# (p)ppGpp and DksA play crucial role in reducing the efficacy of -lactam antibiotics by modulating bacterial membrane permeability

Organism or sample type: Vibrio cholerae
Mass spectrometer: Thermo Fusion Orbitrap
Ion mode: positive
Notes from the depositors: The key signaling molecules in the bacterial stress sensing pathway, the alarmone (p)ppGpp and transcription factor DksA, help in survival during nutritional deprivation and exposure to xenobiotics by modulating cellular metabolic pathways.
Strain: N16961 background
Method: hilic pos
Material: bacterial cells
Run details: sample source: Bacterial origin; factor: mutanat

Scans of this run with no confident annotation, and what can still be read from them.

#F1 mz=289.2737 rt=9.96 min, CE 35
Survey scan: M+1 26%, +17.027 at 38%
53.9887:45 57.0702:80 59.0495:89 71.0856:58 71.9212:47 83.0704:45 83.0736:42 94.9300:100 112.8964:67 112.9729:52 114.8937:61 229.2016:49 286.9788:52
Ion formula probably C17H37O3+. Some main peaks are unassigned, so the spectrum may be mixed.

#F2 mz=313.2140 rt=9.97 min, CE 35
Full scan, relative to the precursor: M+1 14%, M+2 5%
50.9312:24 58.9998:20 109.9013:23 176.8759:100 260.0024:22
The ion is C16H34KO3+. Another ion of the same compound would help confirm this. Some main peaks are unassigned, so the spectrum may be mixed.

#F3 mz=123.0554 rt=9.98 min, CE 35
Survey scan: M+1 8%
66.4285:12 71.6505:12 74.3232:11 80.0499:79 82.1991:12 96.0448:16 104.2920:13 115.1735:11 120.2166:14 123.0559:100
Tentatively Nicotinamide, NC(=O)c1cccnc1 or a related isomer (C6H6N2O, [M+H]+). Class: Pyridines and derivatives.
Peaks:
- m/z 80.0499 C5H6N+
- m/z 96.0448 C5H6NO+
- m/z 123.0559 C6H7N2O+ (precursor)
Ranked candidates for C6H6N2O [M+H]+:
- Nicotinamide, NC(=O)c1cccnc1 44%
- Isonicotinamide, NC(=O)c1ccncc1 8%
- none of these 48%

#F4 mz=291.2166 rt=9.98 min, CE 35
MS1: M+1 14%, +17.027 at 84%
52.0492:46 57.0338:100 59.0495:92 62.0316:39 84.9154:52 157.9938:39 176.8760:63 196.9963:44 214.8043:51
Ion formula probably C15H31O5+. Some main peaks are unassigned, so the spectrum may be mixed.

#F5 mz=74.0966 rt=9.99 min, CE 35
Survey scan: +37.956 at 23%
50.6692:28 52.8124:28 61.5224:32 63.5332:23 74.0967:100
The ion is C4H12N+. This scan alone may not settle the call. Some main peaks are unassigned, so the spectrum may be mixed.

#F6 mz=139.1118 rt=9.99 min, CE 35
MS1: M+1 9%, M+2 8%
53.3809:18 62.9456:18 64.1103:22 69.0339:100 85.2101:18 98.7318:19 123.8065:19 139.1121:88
The ion is C9H15O+. This scan alone may not settle the call.

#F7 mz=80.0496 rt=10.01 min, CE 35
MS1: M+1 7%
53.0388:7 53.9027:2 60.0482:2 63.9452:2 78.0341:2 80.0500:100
The ion is C5H6N+. Possibly formed in the source.

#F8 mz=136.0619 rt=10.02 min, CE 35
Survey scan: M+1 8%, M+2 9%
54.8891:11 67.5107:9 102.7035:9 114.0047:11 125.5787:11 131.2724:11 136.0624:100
The ion is C5H6N5+. This scan alone may not settle the call.

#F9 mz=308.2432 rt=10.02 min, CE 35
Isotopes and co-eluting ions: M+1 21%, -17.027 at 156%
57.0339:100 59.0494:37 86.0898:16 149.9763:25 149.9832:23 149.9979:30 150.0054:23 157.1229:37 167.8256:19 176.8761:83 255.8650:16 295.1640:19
The ion is C15H34NO5+. Another ion of the same compound would help confirm this. Some main peaks are unassigned, so the spectrum may be mixed.

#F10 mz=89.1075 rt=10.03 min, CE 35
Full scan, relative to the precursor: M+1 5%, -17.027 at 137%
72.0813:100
Ion C4H13N2+, likely [M+H]+ of C4H12N2; structure open. Class: Organonitrogen compounds. This scan alone may not settle the call.
Peaks:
- m/z 72.0813 C4H10N+
Ranked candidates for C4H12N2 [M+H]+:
- Putrescine, NCCCCN 33%
- 1,1-Dimethylethylenediamine, CN(C)CCN 4%
- N-Ethylethylenediamine, CCNCCN 3%
- none of these 60%

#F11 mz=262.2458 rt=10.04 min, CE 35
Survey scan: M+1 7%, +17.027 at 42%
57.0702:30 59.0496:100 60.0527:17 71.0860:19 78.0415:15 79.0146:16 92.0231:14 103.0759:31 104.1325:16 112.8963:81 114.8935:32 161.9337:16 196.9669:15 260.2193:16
The ion is C15H33O3+. What was isolated is the M+1 isotope of that ion.

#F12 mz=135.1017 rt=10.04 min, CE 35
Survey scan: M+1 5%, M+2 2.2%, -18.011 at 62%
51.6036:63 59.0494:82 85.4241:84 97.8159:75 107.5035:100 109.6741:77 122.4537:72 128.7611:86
The ion is C6H15O3+. This scan alone may not settle the call. Some main peaks are unassigned, so the spectrum may be mixed.

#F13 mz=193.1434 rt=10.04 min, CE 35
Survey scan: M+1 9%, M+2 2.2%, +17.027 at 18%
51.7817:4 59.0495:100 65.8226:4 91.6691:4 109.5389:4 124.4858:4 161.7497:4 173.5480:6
Ion C9H21O4+, likely [M+H]+ of C9H20O4; structure open. Class: Organooxygen compounds. This scan alone may not settle the call.
Peaks:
- m/z 59.0495 C3H7O+
Ranked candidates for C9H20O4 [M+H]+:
- 2-[2-(2-hydroxypropoxy)propoxy]propan-1-ol, CC(O)COC(C)COC(C)CO 19%
- 3-[3-(3-hydroxypropoxy)propoxy]propan-1-ol, OCCCOCCCOCCCO 11%
- 1-[2-(2-hydroxypropoxy)propoxy]propan-2-ol, CC(O)COCC(C)OCC(C)O 5%
- none of these 65%

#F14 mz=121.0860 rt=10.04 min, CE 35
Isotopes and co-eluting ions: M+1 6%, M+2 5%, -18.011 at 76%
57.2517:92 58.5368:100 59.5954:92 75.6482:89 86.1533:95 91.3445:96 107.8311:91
The ion is C5H13O3+. This scan alone may not settle the call. Some main peaks are unassigned, so the spectrum may be mixed.

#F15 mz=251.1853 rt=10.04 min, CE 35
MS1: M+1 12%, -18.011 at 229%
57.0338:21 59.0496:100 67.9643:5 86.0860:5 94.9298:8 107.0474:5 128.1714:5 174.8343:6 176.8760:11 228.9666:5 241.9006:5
[M+H]+ of C12H26O5; best candidate, uncertain: Tetrapropylene glycol, CC(O)COC(C)COC(C)COC(C)CO. This scan alone may not settle the call.
Peaks:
- m/z 57.0338 C3H5O+
- m/z 59.0496 C3H7O+
Ranked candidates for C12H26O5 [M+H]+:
- Tetrapropylene glycol, CC(O)COC(C)COC(C)COC(C)CO 59%
- CC(O)COC(C)COCC(C)OCC(C)O 4%
- none of these 37%

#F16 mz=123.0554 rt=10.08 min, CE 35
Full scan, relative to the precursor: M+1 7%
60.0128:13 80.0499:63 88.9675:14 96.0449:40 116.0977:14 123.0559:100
Tentatively Isonicotinamide, NC(=O)c1ccncc1 or a related isomer (C6H6N2O, [M+H]+).
Peaks:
- m/z 80.0499 C5H6N+
- m/z 96.0449 C5H6NO+
- m/z 123.0559 C6H7N2O+ (precursor)
Ranked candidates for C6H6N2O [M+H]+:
- Nicotinamide, NC(=O)c1cccnc1 30%
- Isonicotinamide, NC(=O)c1ccncc1 30%
- none of these 40%

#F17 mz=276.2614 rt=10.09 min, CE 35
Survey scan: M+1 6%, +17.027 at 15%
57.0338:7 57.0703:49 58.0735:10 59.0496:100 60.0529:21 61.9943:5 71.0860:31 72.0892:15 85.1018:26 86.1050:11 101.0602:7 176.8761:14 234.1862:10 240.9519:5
Ion C16H35O3+, likely [M+H]+ of C16H34O3; structure open. What was isolated is the M+1 isotope of that ion.

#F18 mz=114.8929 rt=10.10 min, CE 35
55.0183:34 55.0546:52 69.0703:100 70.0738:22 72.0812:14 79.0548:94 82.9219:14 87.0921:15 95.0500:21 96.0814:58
No annotation. The spectrum may be mixed.

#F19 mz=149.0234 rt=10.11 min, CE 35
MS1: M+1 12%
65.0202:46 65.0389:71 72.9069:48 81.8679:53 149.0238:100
Ion formula probably C8H5O3+. Possibly formed in the source.

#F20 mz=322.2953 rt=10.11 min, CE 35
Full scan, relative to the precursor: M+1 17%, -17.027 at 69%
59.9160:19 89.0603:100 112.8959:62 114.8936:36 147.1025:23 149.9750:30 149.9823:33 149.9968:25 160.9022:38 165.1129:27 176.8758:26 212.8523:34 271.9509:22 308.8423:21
No confident match or formula.

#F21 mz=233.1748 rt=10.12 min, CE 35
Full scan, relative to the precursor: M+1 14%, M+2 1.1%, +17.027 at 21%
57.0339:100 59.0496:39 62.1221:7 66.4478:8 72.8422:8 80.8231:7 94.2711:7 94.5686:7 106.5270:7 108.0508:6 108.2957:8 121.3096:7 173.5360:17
The ion is C12H25O4+.
Peaks:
- m/z 57.0339 C3H5O+
- m/z 59.0496 C3H7O+
Ranked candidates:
- 3-[3-(3-prop-2-enoxypropoxy)propoxy]propan-1-ol, C=CCOCCCOCCCOCCCO as [M+H]+ 4%
- Tetrapropylene glycol, CC(O)COC(C)COC(C)COC(C)CO as [M+H-H2O]+ 4%
- CC=COC(C)COCC(C)OCC(C)O as [M+H]+ (in silico) 3%
- none of these 89%

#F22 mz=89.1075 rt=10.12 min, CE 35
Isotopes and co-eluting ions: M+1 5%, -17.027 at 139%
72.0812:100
Ion C4H13N2+, likely [M+H]+ of C4H12N2; structure open. Class: Organonitrogen compounds. This scan alone may not settle the call.
Peaks:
- m/z 72.0812 C4H10N+
Ranked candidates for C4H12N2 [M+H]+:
- Putrescine, NCCCCN 13%
- 1,1-Dimethylethylenediamine, CN(C)CCN 4%
- N'-methylpropane-1,3-diamine, CNCCCN 4%
- N-Ethylethylenediamine, CCNCCN 3%
- none of these 76%

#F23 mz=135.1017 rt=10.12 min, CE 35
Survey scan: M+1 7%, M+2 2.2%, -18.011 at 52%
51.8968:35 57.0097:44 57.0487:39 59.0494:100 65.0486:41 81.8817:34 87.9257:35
Ion C6H15O3+, likely [M+H]+ of C6H14O3; structure open. Some main peaks are unassigned, so the spectrum may be mixed.

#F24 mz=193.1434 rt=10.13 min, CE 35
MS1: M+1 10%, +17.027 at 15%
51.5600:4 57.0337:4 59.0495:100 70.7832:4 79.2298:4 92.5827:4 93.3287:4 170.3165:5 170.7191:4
Ion C9H21O4+, likely [M+H]+ of C9H20O4; structure open. Class: Organooxygen compounds.
Peaks:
- m/z 59.0495 C3H7O+
Ranked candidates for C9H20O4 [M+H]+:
- 2-[2-(2-hydroxypropoxy)propoxy]propan-1-ol, CC(O)COC(C)COC(C)CO 19%
- 1-[2-(2-hydroxypropoxy)propoxy]propan-2-ol, CC(O)COCC(C)OCC(C)O 10%
- 3-[3-(3-hydroxypropoxy)propoxy]propan-1-ol, OCCCOCCCOCCCO 7%
- none of these 64%

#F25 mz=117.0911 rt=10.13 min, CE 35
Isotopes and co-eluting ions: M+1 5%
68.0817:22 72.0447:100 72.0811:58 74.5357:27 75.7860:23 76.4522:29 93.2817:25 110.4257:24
Ion C6H13O2+, likely [M+H]+ of C6H12O2; structure open. Some main peaks are unassigned, so the spectrum may be mixed.

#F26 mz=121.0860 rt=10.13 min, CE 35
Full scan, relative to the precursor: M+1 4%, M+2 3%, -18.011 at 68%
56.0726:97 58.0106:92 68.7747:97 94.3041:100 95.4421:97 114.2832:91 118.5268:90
Ion formula probably C5H13O3+. This scan alone may not settle the call. Some main peaks are unassigned, so the spectrum may be mixed.

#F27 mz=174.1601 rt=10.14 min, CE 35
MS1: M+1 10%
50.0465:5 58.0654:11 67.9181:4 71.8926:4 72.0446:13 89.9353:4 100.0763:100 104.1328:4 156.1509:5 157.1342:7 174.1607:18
[M+H]+ of C8H19N3O; best candidate, uncertain: N-[3-(3-aminopropylamino)propyl]acetamide, CC(=O)NCCCNCCCN.
Peaks:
- m/z 58.0654 C3H8N+
- m/z 72.0446 C3H6NO+
- m/z 100.0763 C5H10NO+
- m/z 156.1509 C8H18N3+
- m/z 157.1342 C8H17N2O+
- m/z 174.1607 C8H20N3O+ (precursor)
Ranked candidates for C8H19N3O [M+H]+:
- N-[3-(3-aminopropylamino)propyl]acetamide, CC(=O)NCCCNCCCN 51%
- none of these 49%

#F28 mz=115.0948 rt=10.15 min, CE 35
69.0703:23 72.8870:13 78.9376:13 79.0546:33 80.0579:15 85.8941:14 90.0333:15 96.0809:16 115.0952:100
[M+H]+ of C6H11NO; best candidate, uncertain: Caprolactam, OC1=NCCCCC1. What was isolated is the M+1 isotope of that ion. The spectrum may be mixed.

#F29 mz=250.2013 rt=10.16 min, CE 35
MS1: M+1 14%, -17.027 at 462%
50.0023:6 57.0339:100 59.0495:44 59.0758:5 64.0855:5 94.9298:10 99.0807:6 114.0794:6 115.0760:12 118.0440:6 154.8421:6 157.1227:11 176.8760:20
Ion formula probably C12H28NO4+.
Peaks:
- m/z 57.0339 C3H5O+
- m/z 59.0495 C3H7O+
- m/z 99.0807 C6H11O+
- m/z 115.0760 C6H11O2+
- m/z 157.1227 C9H17O2+
Ranked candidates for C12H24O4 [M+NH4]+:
- C=CCOCC(C)OCC(C)OCC(C)O 31%
- 2-[2-(2-prop-2-enoxypropoxy)propoxy]propan-1-ol, C=CCOC(C)COC(C)COC(C)CO 5%
- none of these 64%
